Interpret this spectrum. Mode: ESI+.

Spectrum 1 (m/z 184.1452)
# strong (>25%)
114.1281 [C7H16N+ loss of C2H2N2O], 184.1451 [C9H18N3O+ precursor]
# medium (5-25%)
84.9599, 100.1123 [C6H14N+ loss of C3H4N2O], 113.9641, 132.0450, 153.0150, 156.1498 [C8H18N3+ loss of CO]
# weak (<5%)
72.9375, 83.0858 [C6H11+ loss of C3H7N3O], 86.0966, 102.9705, 115.1314, 124.0762, 131.9748, 138.0919, 144.0097, 146.0606
Best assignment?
Ion formula probably C9H18N3O+. This spectrum alone may not be enough to confirm it. (p = 0.71). Retention time: 2.0 min.
Ranked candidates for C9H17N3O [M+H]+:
  CCCCCC1C(=O)N=C(N)N1C (in silico) (0.10)
  something else (0.90)

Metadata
Source: Mus musculus
Acquired on: Q Exactive
Study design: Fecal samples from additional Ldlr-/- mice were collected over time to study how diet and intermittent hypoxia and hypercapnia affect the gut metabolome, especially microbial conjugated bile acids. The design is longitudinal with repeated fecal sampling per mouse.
Material: feces
Data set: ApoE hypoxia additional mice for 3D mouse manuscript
